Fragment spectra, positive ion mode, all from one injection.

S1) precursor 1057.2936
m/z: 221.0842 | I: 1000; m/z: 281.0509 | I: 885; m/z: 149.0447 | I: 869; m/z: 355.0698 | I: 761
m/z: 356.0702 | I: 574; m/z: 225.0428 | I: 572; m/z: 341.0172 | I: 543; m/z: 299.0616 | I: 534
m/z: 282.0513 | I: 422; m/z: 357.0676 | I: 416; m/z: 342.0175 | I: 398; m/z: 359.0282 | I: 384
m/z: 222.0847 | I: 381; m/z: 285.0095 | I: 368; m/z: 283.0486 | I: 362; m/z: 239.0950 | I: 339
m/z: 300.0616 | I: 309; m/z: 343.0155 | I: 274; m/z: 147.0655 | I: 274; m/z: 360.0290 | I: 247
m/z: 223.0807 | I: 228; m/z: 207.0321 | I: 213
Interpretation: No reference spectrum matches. Formula: undetermined. Low-mass fragments fit 149.0447 C5H9O5+, 147.0655 C6H11O4+. RT 1498 s.

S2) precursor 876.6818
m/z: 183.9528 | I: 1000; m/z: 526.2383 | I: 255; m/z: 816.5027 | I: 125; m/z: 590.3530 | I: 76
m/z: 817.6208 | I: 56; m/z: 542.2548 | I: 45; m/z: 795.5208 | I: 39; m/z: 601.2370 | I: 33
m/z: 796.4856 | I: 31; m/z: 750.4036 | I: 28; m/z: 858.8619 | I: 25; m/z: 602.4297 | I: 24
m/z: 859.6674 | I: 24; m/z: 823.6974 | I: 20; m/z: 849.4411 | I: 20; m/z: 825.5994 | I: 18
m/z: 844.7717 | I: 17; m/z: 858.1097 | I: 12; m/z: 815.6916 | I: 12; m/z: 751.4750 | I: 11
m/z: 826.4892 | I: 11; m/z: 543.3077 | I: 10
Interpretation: Best ion formula, uncertain: C52H95NO7P+. This scan alone may not settle the call. Much of the strong signal is not assigned to this ion. RT 1424 s.

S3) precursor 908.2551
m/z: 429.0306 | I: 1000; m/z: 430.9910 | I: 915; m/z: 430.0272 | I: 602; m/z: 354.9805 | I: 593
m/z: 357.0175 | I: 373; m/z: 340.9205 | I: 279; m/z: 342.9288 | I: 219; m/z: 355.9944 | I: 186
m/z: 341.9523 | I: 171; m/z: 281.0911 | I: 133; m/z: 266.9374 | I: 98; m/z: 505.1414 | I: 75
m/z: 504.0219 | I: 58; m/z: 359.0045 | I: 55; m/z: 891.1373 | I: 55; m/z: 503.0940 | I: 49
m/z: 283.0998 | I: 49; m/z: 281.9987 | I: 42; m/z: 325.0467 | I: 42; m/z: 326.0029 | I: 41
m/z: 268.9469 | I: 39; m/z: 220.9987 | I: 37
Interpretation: Reads as siloxane background ion. This scan alone may not settle the call. Estimated probability 0.93. RT 1448 s.

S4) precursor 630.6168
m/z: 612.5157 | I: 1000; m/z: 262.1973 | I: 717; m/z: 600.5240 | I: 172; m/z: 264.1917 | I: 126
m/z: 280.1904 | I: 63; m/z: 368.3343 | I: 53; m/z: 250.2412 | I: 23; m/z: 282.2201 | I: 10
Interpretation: The ion is C42H80NO2+. This scan alone may not settle the call. Much of the strong signal is not assigned to this ion. RT 1474 s.

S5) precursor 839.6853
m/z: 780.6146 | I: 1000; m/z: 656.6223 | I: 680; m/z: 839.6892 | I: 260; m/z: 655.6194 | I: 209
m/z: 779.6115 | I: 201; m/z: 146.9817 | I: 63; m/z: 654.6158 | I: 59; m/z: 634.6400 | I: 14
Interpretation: Best ion formula, uncertain: C47H95N2NaO6P+. The selected precursor is its M+2 isotope peak. RT 1455 s.

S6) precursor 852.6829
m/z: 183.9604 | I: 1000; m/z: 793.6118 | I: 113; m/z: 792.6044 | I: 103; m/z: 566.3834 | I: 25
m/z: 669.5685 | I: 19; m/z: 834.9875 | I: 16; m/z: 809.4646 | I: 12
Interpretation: Best ion formula, uncertain: C50H95NO7P+. This scan alone may not settle the call. Much of the strong signal is not assigned to this ion. RT 1443 s.

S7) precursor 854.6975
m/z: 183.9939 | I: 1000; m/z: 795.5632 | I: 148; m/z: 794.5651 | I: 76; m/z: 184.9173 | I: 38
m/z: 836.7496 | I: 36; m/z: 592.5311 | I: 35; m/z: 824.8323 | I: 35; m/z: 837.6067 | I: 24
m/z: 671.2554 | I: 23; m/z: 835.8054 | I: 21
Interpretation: Best ion formula, uncertain: C50H97NO7P+. This scan alone may not settle the call. Estimated probability 0.71. RT 1446 s.

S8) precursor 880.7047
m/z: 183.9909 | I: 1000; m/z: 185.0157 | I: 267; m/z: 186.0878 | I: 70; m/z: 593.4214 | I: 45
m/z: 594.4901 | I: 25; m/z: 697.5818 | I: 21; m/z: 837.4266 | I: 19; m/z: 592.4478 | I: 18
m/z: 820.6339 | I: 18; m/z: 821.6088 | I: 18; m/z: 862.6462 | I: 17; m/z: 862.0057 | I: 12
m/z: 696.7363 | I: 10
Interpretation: Best ion formula, uncertain: C52H97NO7P+. The selected precursor is its M+2 isotope peak. Estimated probability 0.62. RT 1433 s.

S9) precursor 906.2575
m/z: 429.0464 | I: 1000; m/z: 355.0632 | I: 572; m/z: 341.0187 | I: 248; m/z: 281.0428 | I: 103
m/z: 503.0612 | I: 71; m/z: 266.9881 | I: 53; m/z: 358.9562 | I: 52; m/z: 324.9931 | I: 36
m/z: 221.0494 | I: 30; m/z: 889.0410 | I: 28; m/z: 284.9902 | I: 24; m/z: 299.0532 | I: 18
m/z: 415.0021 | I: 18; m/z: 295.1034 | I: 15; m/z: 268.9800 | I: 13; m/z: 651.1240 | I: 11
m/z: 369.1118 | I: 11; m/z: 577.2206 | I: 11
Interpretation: Reads as siloxane background ion. This scan alone may not settle the call. Estimated probability 0.93. RT 1439 s.

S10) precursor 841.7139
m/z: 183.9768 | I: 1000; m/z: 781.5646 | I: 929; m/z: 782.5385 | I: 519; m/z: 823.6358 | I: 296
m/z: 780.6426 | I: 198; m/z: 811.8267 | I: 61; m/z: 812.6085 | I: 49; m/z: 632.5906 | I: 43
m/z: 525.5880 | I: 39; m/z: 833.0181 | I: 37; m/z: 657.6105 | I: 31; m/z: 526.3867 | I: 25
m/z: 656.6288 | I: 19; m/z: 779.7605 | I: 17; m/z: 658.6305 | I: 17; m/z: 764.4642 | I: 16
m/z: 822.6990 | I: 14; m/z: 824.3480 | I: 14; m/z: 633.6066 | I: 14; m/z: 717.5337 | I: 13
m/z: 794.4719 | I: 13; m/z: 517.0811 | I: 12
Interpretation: Best ion formula, uncertain: C49H98N2O6P+. This scan alone may not settle the call. Much of the strong signal is not assigned to this ion. RT 1453 s.

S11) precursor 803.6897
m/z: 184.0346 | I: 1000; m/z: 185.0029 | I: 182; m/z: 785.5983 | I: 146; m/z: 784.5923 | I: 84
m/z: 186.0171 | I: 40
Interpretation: Best ion formula, uncertain: C46H94N2O6P+. The selected precursor is its M+2 isotope peak. RT 1434 s.

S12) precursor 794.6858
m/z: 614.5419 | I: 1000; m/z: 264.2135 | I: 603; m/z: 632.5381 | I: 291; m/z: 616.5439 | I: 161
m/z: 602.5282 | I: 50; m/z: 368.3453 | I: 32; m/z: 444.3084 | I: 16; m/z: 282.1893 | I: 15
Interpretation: The ion is C48H92NO7+. This scan alone may not settle the call. RT 1463 s.

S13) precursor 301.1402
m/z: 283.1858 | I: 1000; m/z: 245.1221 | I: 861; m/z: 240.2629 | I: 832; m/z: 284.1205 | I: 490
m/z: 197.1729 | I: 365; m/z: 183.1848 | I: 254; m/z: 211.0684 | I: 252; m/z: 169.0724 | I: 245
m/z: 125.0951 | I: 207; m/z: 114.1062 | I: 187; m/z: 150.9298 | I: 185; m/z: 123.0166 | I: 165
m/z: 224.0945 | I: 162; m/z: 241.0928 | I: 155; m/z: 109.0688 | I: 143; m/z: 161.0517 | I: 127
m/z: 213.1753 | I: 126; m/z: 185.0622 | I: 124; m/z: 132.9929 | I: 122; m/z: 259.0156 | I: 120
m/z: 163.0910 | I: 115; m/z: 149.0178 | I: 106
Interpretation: Best ion formula, uncertain: C16H22NaO4+. This scan alone may not settle the call. RT 1488 s.

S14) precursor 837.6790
m/z: 654.6155 | I: 1000 "C42H81NNaO2+"; m/z: 778.6082 | I: 463 "C44H86NNaO6P+"; m/z: 146.9818 | I: 105 "C2H5NaO4P+"; m/z: 837.6829 | I: 38 "precursor"
m/z: 632.6339 | I: 24; m/z: 614.6226 | I: 24
Interpretation: Probably SM 42:1;O2, C47H95N2O6P, as [M+Na]+. Estimated probability 0.83. RT 1454 s.

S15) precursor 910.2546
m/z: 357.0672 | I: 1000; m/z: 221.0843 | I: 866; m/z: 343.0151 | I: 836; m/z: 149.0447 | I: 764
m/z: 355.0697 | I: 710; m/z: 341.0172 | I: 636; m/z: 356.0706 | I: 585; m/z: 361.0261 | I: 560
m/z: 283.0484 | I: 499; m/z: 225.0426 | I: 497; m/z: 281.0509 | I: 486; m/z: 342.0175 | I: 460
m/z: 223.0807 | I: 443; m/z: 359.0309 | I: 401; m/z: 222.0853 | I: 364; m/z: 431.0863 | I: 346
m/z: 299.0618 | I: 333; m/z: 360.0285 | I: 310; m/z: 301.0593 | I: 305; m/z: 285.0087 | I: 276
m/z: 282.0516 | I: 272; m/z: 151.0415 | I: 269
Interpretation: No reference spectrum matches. Formula: undetermined. Low-mass fragments fit 149.0447 C5H9O5+. RT 1440 s.

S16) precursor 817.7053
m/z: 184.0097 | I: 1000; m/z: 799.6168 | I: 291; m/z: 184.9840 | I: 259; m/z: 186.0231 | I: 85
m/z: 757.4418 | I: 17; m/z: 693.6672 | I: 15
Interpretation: Best ion formula, uncertain: C47H96N2O6P+. The selected precursor is its M+2 isotope peak. RT 1463 s.

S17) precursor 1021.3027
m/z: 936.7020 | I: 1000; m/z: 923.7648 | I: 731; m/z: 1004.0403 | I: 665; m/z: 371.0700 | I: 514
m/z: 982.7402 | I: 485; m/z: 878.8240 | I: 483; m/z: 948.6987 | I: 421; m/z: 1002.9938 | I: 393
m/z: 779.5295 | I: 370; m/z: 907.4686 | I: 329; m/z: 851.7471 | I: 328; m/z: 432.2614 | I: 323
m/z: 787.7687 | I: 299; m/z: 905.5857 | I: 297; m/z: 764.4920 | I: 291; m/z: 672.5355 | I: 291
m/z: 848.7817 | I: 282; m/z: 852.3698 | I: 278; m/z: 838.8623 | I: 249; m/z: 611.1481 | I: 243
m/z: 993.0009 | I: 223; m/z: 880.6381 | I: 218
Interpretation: Best ion formula, uncertain: C47H54N2NaO22+. This ion alone may not settle the call. RT 1480 s.

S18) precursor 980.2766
m/z: 429.0782 | I: 1000 "C19H18NaO10+"; m/z: 503.0685 | I: 786; m/z: 281.0768 | I: 705; m/z: 355.0710 | I: 522 "C8H19O15+"
m/z: 341.0233 | I: 353; m/z: 299.0316 | I: 144; m/z: 415.0337 | I: 111; m/z: 267.0129 | I: 83 "C11H7O8+"
m/z: 358.9584 | I: 75 "C4H7O19+"; m/z: 325.0018 | I: 66 "C7H10NaO13+"; m/z: 221.0807 | I: 56 "C12H13O4+"; m/z: 265.0230 | I: 51
m/z: 963.0846 | I: 44; m/z: 248.9771 | I: 42; m/z: 285.0195 | I: 31; m/z: 327.0200 | I: 31
m/z: 369.1448 | I: 30; m/z: 295.1167 | I: 26; m/z: 427.9051 | I: 24; m/z: 269.0332 | I: 20
m/z: 282.9669 | I: 19; m/z: 501.5527 | I: 13
Interpretation: Ion C45H51NNaO22+, likely [M+Na]+ of C45H51NO22; structure open. This scan alone may not settle the call. Estimated probability 0.79. RT 1469 s.

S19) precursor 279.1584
m/z: 149.0233 | I: 1000 "C8H5O3+"; m/z: 155.9300 | I: 12
Interpretation: Ion C16H23O4+, likely [M+H]+ of C16H22O4; structure open. Likely class: Benzene and substituted derivatives. This scan alone may not settle the call. Estimated probability 0.80. RT 1486 s.
Ranked candidates for C16H22O4 [M+H]+: Dibutyl phthalate, CCCCOC(=O)c1ccccc1C(=O)OCCCC, p=27%; Octyl hydrogen phthalate, CCCCCCCCOC(=O)c1ccccc1C(=O)O, p=5%; Diisobutyl phthalate, CC(C)COC(=O)c1ccccc1C(=O)OCC(C)C, p=5%; other, p=63%

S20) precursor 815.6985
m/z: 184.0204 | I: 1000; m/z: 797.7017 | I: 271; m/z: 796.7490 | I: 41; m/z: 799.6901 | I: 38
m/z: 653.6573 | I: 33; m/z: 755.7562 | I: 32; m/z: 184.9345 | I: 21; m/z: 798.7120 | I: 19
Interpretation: Best ion formula, uncertain: C47H96N2O6P+. This scan alone may not settle the call. Much of the strong signal is not assigned to this ion. RT 1477 s.

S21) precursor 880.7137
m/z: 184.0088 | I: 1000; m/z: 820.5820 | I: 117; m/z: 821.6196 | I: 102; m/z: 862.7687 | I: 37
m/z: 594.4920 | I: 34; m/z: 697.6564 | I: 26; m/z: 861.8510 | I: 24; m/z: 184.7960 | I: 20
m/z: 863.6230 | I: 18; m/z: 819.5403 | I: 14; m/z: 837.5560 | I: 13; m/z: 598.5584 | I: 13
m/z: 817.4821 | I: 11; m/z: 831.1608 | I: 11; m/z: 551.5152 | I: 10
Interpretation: Best ion formula, uncertain: C52H99NO7P+. This scan alone may not settle the call. RT 1489 s.

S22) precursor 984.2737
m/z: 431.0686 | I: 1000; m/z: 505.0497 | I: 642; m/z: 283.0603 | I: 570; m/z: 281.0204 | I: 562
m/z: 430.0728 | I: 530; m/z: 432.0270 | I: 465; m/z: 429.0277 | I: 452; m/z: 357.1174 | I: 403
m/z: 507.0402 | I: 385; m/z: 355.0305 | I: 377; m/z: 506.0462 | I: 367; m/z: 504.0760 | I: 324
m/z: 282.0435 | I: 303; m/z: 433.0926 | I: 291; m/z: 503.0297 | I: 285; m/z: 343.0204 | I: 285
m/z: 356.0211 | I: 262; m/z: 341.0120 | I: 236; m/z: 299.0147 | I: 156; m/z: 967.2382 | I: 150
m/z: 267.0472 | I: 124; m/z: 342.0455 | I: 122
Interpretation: Reads as siloxane background ion. This scan alone may not settle the call. Estimated probability 0.93. RT 1472 s.

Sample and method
Species: Homo sapiens
Mass spectrometer: LTQ Velos ETD
Study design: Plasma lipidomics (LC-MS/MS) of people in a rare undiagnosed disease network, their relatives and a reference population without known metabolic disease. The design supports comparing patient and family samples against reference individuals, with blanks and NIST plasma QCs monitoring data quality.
Material: blood plasma
Method: LC-MS/MS lipidomics positive mode
Clinical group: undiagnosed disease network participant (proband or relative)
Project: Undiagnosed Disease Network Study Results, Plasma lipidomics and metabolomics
